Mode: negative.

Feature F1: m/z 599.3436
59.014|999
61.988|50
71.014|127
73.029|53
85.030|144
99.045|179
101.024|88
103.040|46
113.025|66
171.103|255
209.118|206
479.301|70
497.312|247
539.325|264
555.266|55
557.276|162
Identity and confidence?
Precursor loses C2H4O2 to 539.325. Low-mass fragments fit 171.103 C9H15O3-, 113.025 C5H5O3-, 101.024 C4H5O3-, 99.045 C5H7O2-, 85.030 C4H5O2-, 73.029 C3H5O2-, 71.014 C3H3O2-, 59.014 C2H3O2-. CE 27.5.

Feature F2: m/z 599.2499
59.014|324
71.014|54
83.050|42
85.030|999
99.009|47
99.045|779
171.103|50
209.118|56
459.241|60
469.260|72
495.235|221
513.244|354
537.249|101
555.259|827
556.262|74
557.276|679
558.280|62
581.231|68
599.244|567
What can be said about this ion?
Low-mass fragments fit 99.045 C5H7O2-, 85.030 C4H5O2-, 71.014 C3H3O2-, 59.014 C2H3O2-. CE 27.5.

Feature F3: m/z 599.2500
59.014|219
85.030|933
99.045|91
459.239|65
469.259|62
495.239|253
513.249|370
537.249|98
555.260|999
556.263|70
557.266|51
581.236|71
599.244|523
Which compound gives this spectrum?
Low-mass fragments fit 99.045 C5H7O2-, 85.030 C4H5O2-, 59.014 C2H3O2-. CE 27.5.

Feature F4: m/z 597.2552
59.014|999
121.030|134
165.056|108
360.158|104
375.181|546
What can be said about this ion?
Ion C29H41O13-, likely [M+CH3COO]- of C27H38O11; structure open. Estimated probability 0.88. CE 27.5.
Chance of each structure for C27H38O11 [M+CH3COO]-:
0.10 COc1ccc(CC(CO)C(CO)Cc2ccc(OC3OC(CO)C(O)C(O)C3O)c(OC)c2)cc1OC
0.90 none of these
Annotated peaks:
59.014 C2H3O2-
121.030 C7H5O2-
165.056 C9H9O3-
360.158 C20H24O6-•
375.181 C21H27O6-

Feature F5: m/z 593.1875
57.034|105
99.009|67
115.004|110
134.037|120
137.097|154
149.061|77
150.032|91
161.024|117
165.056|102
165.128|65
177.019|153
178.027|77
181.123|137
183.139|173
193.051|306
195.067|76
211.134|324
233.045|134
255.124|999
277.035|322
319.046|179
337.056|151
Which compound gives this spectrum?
Ion C28H33O14-, likely [M-H]- of C28H34O14; structure open. Estimated probability 0.83. CE 27.5.
Annotated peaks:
57.034 C3H5O-
99.009 C4H3O3-
115.004 C4H3O4-
134.037 C8H6O2-•
137.097 C9H13O-
149.061 C9H9O2-
161.024 C9H5O3-
165.056 C9H9O3-
165.128 C11H17O-
177.019 C9H5O4-
181.123 C11H17O2-
183.139 C11H19O2-
193.051 C10H9O4-
195.067 C10H11O4-
211.134 C12H19O3-
233.045 C12H9O5-
255.124 C13H19O5-
277.035 C13H9O7-

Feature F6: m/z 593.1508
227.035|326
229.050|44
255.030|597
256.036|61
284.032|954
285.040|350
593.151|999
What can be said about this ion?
Tentatively kaempferol-3-O-rutinoside, CC1OC(OCC2OC(Oc3c(-c4ccc(O)cc4)oc4cc(O)cc(O)c4c3=O)C(O)C(O)C2O)C(O)C(O)C1O or a related isomer (C27H30O15, [M-H]-). CE 27.5.

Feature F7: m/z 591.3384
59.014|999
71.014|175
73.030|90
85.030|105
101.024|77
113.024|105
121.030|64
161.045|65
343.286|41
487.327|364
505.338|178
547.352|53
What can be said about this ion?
Ion C29H51O12-, likely [M-H]- of C29H52O12; structure open. Estimated probability 0.90. CE 27.5.
Annotated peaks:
59.014 C2H3O2-
71.014 C3H3O2-
73.030 C3H5O2-
85.030 C4H5O2-
101.024 C4H5O3-
113.024 C5H5O3-
121.030 C7H5O2-
161.045 C6H9O5-
343.286 C20H39O4-
487.327 C26H47O8-
505.338 C26H49O9-
547.352 C28H51O10-

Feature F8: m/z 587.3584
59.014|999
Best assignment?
Best ion formula, uncertain: C34H51O8-. Estimated probability 0.57. CE 27.5.
Annotated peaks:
59.014 C2H3O2-

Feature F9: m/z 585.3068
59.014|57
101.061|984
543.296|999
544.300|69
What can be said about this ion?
Ion C33H45O9-, likely [M-H]- of C33H46O9; structure open. CE 27.5.

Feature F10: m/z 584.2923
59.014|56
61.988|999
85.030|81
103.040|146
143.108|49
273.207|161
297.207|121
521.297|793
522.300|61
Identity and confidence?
Candidate ion formulas, none certain: C38H38N3O3- (score 0.51, explains 86%). Assuming C38H38N3O3-: fragments: 143.108 C8H15O2-, 103.040 C4H7O3-, 85.030 C4H5O2-, 59.014 C2H3O2-. CE 27.5.

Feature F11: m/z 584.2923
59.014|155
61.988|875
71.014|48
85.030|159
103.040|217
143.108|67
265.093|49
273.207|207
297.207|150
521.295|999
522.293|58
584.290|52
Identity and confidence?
Low-mass fragments fit 103.040 C4H7O3-, 85.030 C4H5O2-, 59.014 C2H3O2-. CE 27.5.

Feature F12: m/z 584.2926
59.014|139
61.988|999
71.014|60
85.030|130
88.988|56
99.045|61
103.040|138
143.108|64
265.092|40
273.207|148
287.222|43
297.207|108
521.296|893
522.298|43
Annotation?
Low-mass fragments fit 143.108 C8H15O2-, 103.040 C4H7O3-, 99.045 C5H7O2-, 85.030 C4H5O2-, 71.014 C3H3O2-, 59.014 C2H3O2-. CE 27.5.

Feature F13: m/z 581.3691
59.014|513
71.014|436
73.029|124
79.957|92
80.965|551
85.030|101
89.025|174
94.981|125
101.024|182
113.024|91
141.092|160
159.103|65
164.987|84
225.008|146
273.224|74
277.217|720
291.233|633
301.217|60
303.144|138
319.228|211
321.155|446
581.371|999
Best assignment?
Best ion formula, uncertain: C32H53O9-. Estimated probability 0.75. CE 27.5.
Annotated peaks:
59.014 C2H3O2-
71.014 C3H3O2-
73.029 C3H5O2-
85.030 C4H5O2-
89.025 C3H5O3-
101.024 C4H5O3-
113.024 C5H5O3-
141.092 C8H13O2-
159.103 C8H15O3-
273.224 C19H29O-
277.217 C18H29O2-
291.233 C19H31O2-
319.228 C20H31O3-
321.155 C14H25O8-
581.371 C32H53O9- (precursor)

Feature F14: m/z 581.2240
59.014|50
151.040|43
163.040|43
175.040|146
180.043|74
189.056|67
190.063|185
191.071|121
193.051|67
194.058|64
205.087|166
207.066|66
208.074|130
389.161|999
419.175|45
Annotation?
Tentatively Tortoside B (Manglieside E), COc1cc(C2OCC(Cc3cc(OC)c(OC4OC(CO)C(O)C(O)C4O)c(OC)c3)C2CO)cc(OC)c1O or a related isomer (C28H38O13, [M-H]-). Estimated probability 0.51. CE 27.5.
Annotated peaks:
59.014 C2H3O2-
151.040 C8H7O3-
163.040 C9H7O3-
175.040 C10H7O3-
189.056 C11H9O3-
190.063 C11H10O3-•
191.071 C11H11O3-
193.051 C10H9O4-
205.087 C12H13O3-
207.066 C11H11O4-
208.074 C11H12O4-•
389.161 C21H25O7-

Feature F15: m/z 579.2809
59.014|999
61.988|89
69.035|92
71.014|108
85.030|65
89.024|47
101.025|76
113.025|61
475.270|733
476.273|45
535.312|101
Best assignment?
Best ion formula, uncertain: C30H43O11-. Estimated probability 0.86. CE 27.5.
Annotated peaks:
59.014 C2H3O2-
69.035 C4H5O-
71.014 C3H3O2-
85.030 C4H5O2-
89.024 C3H5O3-
101.025 C4H5O3-
113.025 C5H5O3-

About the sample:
Organism listed for the study: Melia azedarach
Instrument: Q Exactive
Title: Reference metabolome of Melia azedarach, several tissues, redundant spectra removed
